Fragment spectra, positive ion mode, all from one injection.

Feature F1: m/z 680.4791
Large: 663.4532 [C42H64O4P+ loss of NH3], 607.3922 [C38H56O4P+ loss of C4H11N], 551.3293 [C34H48O4P+ loss of C8H19N]
Small: 680.4808 [C42H67NO4P+ (precursor)], 495.2663 [C30H40O4P+ loss of C12H27N], 439.2028
-> Likely Tris(2,4-di-tert-butylphenyl)phosphate, CC(C)(C)c1ccc(OP(=O)(Oc2ccc(C(C)(C)C)cc2C(C)(C)C)Oc2ccc(C(C)(C)C)cc2C(C)(C)C)c(C(C)(C)C)c1 (C42H63O4P, [M+NH4]+). (p = 0.73). Retention time: 7.7 min.
Possible structures for C42H63O4P [M+NH4]+ (probability): Tris(2,4-di-tert-butylphenyl)phosphate, CC(C)(C)c1ccc(OP(=O)(Oc2ccc(C(C)(C)C)cc2C(C)(C)C)Oc2ccc(C(C)(C)C)cc2C(C)(C)C)c(C(C)(C)C)c1 0.73; tris(3,5-ditert-butylphenyl) phosphate, CC(C)(C)c1cc(OP(=O)(Oc2cc(C(C)(C)C)cc(C(C)(C)C)c2)Oc2cc(C(C)(C)C)cc(C(C)(C)C)c2)cc(C(C)(C)C)c1 0.04; not listed 0.23

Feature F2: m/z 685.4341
Large: 685.4354 [C42H63NaO4P+ (precursor)]
Small: 683.2424, 663.4529, 607.3906, 551.3276, 495.2663, 439.2036 [C26H32O4P+], 383.1420 [C22H24O4P+]
-> Tentatively Tris(2,4-di-tert-butylphenyl)phosphate, CC(C)(C)c1ccc(OP(=O)(Oc2ccc(C(C)(C)C)cc2C(C)(C)C)Oc2ccc(C(C)(C)C)cc2C(C)(C)C)c(C(C)(C)C)c1 (C42H63O4P, [M+Na]+). (p = 0.63). Retention time: 7.7 min.
Possible structures for C42H63O4P [M+Na]+ (probability): Tris(2,4-di-tert-butylphenyl)phosphate, CC(C)(C)c1ccc(OP(=O)(Oc2ccc(C(C)(C)C)cc2C(C)(C)C)Oc2ccc(C(C)(C)C)cc2C(C)(C)C)c(C(C)(C)C)c1 0.63; tris(3,5-ditert-butylphenyl) phosphate, CC(C)(C)c1cc(OP(=O)(Oc2cc(C(C)(C)C)cc(C(C)(C)C)c2)Oc2cc(C(C)(C)C)cc(C(C)(C)C)c2)cc(C(C)(C)C)c1 0.05; not listed 0.32

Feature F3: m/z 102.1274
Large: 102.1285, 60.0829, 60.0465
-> Ion formula probably C6H16N+. Retention time: 7.7 min.

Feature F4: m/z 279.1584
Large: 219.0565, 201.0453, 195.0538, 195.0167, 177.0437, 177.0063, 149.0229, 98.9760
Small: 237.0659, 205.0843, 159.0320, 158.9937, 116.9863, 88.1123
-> Likely formula C16H22O4 ([M+H]+, ion C16H23O4+). Some main peaks are unassigned, so the spectrum may be mixed. Retention time: 7.8 min.

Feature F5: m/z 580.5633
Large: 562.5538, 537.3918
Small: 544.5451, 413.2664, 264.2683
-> Ion formula C37H74NO3+; adduct and structure open. Some main peaks are unassigned, so the spectrum may be mixed. Retention time: 7.8 min.

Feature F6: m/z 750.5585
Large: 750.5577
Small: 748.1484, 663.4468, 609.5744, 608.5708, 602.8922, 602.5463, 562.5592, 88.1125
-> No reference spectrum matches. Tentative formulas, best first: C40H82NO7P2+, score 0.15. Small ions: 88.1125 C5H14N+. Retention time: 7.8 min.

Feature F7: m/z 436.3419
Large: 436.3424 [C26H46NO4+ (precursor)], 391.2839 [C24H39O4+ loss of C2H7N], 149.0221
Small: 313.2182, 279.1588 [C16H23O4+ loss of C10H23N], 261.1497, 167.0331 [C8H7O4+], 113.1331 [C8H17+], 71.0876
-> Ion formula probably C26H46NO4+. This spectrum alone may not be enough to confirm it. (p = 0.65). Retention time: 7.8 min.

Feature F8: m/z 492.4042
Large: 492.4079 [C30H54NO4+ (precursor)], 102.1283 [C6H16N+]
Small: 475.3000, 419.2339, 363.1712, 307.1093, 251.0449
-> Ion formula probably C30H54NO4+. This scan alone may not settle the call. (p = 0.78). Retention time: 7.9 min.

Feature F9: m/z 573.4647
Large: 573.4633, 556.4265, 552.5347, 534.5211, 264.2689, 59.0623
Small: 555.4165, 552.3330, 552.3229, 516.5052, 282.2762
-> Ion formula C35H66KO3+; adduct and structure open. Another ion of the same compound would help confirm this. Retention time: 7.9 min.

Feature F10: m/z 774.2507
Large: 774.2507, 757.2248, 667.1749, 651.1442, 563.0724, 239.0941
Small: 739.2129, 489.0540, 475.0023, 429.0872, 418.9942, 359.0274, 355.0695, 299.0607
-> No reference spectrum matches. No confident formula. Losses from the precursor: NH3 to 757.2248, H2O + NH3 to 739.2129. Retention time: 8.1 min.

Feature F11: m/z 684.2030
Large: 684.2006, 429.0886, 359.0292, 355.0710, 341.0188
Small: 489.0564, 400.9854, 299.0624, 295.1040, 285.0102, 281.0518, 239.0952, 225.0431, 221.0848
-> Reads as siloxane background ion. (p = 0.95). Retention time: 8.1 min.

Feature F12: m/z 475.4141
Large: 475.4085, 419.3521 [C27H47O3+ loss of C4H8], 167.0699 [C9H11O3+], 163.1129, 149.0587 [C9H9O2+], 107.0507
Small: 419.2325, 415.2239, 363.1654, 121.0664, 71.0882, 57.0718
-> [M+H]+ of C31H54O3; a weak lead is octadecyl 3-(3-tert-butyl-4-hydroxyphenyl)propanoate, CCCCCCCCCCCCCCCCCCOC(=O)CCc1ccc(O)c(C(C)(C)C)c1 or something close to it. (p = 0.58). Retention time: 8.2 min.
Possible structures for C31H54O3 [M+H]+ (probability): octadecyl 3-(3-tert-butyl-4-hydroxyphenyl)propanoate, CCCCCCCCCCCCCCCCCCOC(=O)CCc1ccc(O)c(C(C)(C)C)c1 0.58; tetradecyl 3-(3,5-ditert-butyl-4-hydroxyphenyl)propanoate, CCCCCCCCCCCCCCOC(=O)CCc1cc(C(C)(C)C)c(O)c(C(C)(C)C)c1 0.06; octadecan-2-yl 3-(3-tert-butyl-4-hydroxyphenyl)propanoate, CCCCCCCCCCCCCCCCC(C)OC(=O)CCc1ccc(O)c(C(C)(C)C)c1 0.04; octadecyl 3-(2-tert-butyl-4-hydroxyphenyl)propanoate, CCCCCCCCCCCCCCCCCCOC(=O)CCc1ccc(O)cc1C(C)(C)C 0.04; not listed 0.28

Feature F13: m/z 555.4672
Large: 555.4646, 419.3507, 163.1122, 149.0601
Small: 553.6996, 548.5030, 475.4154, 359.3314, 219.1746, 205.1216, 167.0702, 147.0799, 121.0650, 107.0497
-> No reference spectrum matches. No confident formula. Small ions: 163.1122 C11H15O+, 107.0497 C7H7O+. Retention time: 8.2 min.

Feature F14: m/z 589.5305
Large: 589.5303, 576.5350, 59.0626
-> Ion formula C37H69N2O3+; adduct and structure open. Another ion of the same compound would help confirm this. Some main peaks are unassigned, so the spectrum may be mixed. Retention time: 8.2 min.

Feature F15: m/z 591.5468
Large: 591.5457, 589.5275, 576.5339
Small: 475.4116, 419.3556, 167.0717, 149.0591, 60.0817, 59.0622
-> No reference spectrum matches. Tentative formulas, best first: C37H71N2O3+, score 0.65. The first would be C37H70N2O3 as [M+H]+. Under C37H71N2O3+: peaks explained: 475.4116 C31H55O3+, 149.0591 C9H9O2+, 60.0817 C3H10N+. Retention time: 8.2 min.

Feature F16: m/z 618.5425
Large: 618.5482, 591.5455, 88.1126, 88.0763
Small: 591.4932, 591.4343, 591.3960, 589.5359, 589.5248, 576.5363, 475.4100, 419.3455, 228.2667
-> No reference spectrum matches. No confident formula. Small ions: 88.1126 C5H14N+, 88.0763 C4H10NO+. Retention time: 8.2 min.

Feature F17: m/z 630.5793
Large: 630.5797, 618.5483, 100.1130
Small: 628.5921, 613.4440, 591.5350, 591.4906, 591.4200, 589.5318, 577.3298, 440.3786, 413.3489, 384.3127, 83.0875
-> Ion formula C39H77NNaO3+; adduct and structure open. This scan alone may not settle the call. Retention time: 8.2 min.

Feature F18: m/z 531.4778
Large: 531.4727 [C35H63O3+ (precursor)], 475.4154 [C31H55O3+ loss of C4H8], 419.3521 [C27H47O3+ loss of C8H16], 167.0705 [C9H11O3+], 149.0595 [C9H9O2+]
Small: 345.2078, 219.1744, 205.1224 [C13H17O2+], 163.1115 [C11H15O+], 107.0491 [C7H7O+]
-> [M+H]+ of C35H62O3; probably Irganox 1076, CCCCCCCCCCCCCCCCCCOC(=O)CCc1cc(C(C)(C)C)c(O)c(C(C)(C)C)c1 or a near isomer. (p = 0.77). Retention time: 8.3 min.
Possible structures for C35H62O3 [M+H]+ (probability): Irganox 1076, CCCCCCCCCCCCCCCCCCOC(=O)CCc1cc(C(C)(C)C)c(O)c(C(C)(C)C)c1 0.77; not listed 0.23

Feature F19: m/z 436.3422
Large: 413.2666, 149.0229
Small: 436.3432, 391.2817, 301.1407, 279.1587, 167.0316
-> Ion formula C26H46NO4+; adduct and structure open. This scan alone may not settle the call. Some main peaks are unassigned, so the spectrum may be mixed. Retention time: 8.4 min.

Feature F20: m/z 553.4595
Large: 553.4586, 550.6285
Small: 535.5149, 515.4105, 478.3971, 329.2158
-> Ion formula C35H62NaO3+; adduct and structure open. Another ion of the same compound would help confirm this. Retention time: 8.4 min.

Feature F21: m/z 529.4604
Large: 529.4604 [C35H61O3+ (precursor)], 259.1685 [C17H23O2+], 221.1167 [C13H17O3+]
Small: 527.7779, 512.3527, 494.4397, 487.4506 [C33H59O2+ loss of C2H2O], 473.3983 [C31H53O3+ loss of C4H8], 277.1794 [C17H25O3+], 235.1669, 203.1059 [C13H15O2+], 165.0539 [C9H9O3+], 147.0435 [C9H7O2+], 139.1222
-> [M+H]+ of C35H60O3; a weak lead is CCCCCCCCCCCCCCCCCCOC(=O)C=Cc1cc(C(C)(C)C)c(O)c(C(C)(C)C)c1 or something close to it. (p = 0.65). Retention time: 8.5 min.
Possible structures for C35H60O3 [M+H]+ (probability): CCCCCCCCCCCCCCCCCCOC(=O)C=Cc1cc(C(C)(C)C)c(O)c(C(C)(C)C)c1 0.65; not listed 0.35

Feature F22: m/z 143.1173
Large: 143.1171 [C7H15N2O+ (precursor)], 102.0917 [C5H12NO+ loss of C2H3N], 101.1071 [C5H13N2+ loss of C2H2O], 84.0821, 59.0630
Small: 125.1070 [C7H13N2+ loss of H2O], 101.9531, 101.0321, 101.0055, 60.0471, 55.0558
-> Ion formula C7H15N2O+; adduct and structure open. (p = 0.97). Retention time: 8.5 min.

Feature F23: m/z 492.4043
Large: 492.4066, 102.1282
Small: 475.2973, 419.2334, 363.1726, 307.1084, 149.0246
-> Ion formula C30H54NO4+; adduct and structure open. This scan alone may not settle the call. (p = 0.93). Retention time: 8.5 min.

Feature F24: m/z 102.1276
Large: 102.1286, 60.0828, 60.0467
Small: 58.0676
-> Ion formula probably C6H16N+. Retention time: 8.5 min.

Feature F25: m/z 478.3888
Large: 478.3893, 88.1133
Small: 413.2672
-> Ion formula probably C29H52NO4+. This scan alone may not settle the call. Retention time: 8.5 min.

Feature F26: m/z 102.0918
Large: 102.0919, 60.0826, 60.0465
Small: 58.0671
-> Ion formula probably C5H12NO+. Retention time: 8.7 min.

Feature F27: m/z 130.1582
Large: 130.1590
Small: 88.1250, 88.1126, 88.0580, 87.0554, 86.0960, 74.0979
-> Ion formula C8H20N+; adduct and structure open. Retention time: 8.8 min.

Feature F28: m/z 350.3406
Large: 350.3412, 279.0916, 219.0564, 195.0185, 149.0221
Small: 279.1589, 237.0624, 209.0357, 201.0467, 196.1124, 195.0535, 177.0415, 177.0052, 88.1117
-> Ion formula probably C23H44NO+. May be an in-source fragment. Some main peaks are unassigned, so the spectrum may be mixed. Retention time: 8.8 min.

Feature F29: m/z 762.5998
Large: 762.5995 [C42H85NO8P+ (precursor)], 579.5336 [C37H71O4+ loss of C5H14NO4P], 184.0730 [C5H15NO4P+]
Small: 694.5354 [C37H77NO8P+ loss of C5H8], 656.5736 [C39H79NO4P+ loss of C3H6O4], 439.3779
-> Tentatively the lipid PC 34:0 (C42H84NO8P, [M+H]+). This scan alone may not settle the call. (p = 0.68). Retention time: 8.8 min.

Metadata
Sample: run type: standard; material: lipid standards
Data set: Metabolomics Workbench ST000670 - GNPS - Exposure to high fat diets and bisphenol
